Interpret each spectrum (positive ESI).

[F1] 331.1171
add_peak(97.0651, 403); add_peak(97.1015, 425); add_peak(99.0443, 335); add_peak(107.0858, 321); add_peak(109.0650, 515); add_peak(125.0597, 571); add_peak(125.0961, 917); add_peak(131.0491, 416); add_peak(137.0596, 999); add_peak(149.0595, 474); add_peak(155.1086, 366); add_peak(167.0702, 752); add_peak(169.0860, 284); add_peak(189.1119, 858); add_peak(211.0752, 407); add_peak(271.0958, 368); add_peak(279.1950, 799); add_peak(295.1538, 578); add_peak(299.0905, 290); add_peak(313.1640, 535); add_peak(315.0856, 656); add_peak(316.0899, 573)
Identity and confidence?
Neutral losses: CH4O to 299.0905, C2H4O2 to 271.0958. Tentative formulas, best first: C18H19O6+ (score 0.67, explains 75%). If right, neutral C18H18O6, [M+H]+. If C18H19O6+: assigned ions: 315.0856 C17H15O6+, 299.0905 C17H15O5+, 271.0958 C16H15O4+, 211.0752 C14H11O2+, 169.0860 C9H13O3+, 167.0702 C9H11O3+, 149.0595 C9H9O2+, 137.0596 C8H9O2+, 131.0491 C9H7O+, 125.0597 C7H9O2+, 109.0650 C7H9O+, 107.0858 C8H11+, 99.0443 C5H7O2+, 97.1015 C7H13+, 97.0651 C6H9O+. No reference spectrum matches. Eluted at 199 s.

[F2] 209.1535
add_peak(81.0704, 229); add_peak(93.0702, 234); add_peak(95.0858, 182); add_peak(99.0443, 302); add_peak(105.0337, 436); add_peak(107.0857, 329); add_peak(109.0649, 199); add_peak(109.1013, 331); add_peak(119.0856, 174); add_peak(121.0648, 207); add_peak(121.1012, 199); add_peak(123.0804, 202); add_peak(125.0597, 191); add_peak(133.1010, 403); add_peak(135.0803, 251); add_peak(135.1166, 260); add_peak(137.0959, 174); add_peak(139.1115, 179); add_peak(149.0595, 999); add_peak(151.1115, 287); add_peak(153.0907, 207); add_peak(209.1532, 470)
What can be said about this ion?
Ion C13H21O2+, likely [M+H]+ of C13H20O2; structure open. Estimated probability 0.83. Eluted at 199 s.
Annotated peaks: 81.0704 C6H9+; 93.0702 C7H9+; 95.0858 C7H11+; 99.0443 C5H7O2+; 105.0337 C7H5O+; 107.0857 C8H11+; 109.0649 C7H9O+; 109.1013 C8H13+; 119.0856 C9H11+ (C4H10O2 lost); 121.0648 C8H9O+ (C5H12O lost); 125.0597 C7H9O2+ (C6H12 lost); 135.1166 C10H15+ (C3H6O2 lost); 137.0959 C9H13O+ (C4H8O lost); 139.1115 C9H15O+ (C4H6O lost); 151.1115 C10H15O+ (C3H6O lost); 209.1532 C13H21O2+ (precursor)
Ranked candidates for C13H20O2 [M+H]+: CC(=O)C=CC12OC1(C)CCCC2(C)C: 0.12; CC1=CC(=O)CC(C)(C)C1C=CC(C)O: 0.06; none of these: 0.82

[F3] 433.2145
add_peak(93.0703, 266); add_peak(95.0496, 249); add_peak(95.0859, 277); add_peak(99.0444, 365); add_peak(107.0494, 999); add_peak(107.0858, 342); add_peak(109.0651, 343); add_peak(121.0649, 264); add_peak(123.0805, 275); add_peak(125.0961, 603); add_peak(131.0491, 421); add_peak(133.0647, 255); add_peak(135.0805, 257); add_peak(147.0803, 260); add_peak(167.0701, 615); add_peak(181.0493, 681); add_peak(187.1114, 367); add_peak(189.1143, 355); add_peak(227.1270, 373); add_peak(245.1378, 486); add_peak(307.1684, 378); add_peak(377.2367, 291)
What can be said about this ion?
Fragments with one fitting formula: 121.0649 C8H9O+, 109.0651 C7H9O+, 107.0858 C8H11+, 107.0494 C7H7O+, 99.0444 C5H7O2+, 95.0859 C7H11+, 95.0496 C6H7O+, 93.0703 C7H9+. Tentative formulas, best first: C23H33N2O4S+ (score 0.17, explains 90%). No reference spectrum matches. Eluted at 199 s.

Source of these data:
Source given for the study: drinking fountain
Acquired on: Q Exactive
Preparation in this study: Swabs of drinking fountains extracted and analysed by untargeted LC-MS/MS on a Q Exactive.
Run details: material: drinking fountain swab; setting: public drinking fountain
Data set: Wide MS Course Human Habitat Group 5
Repository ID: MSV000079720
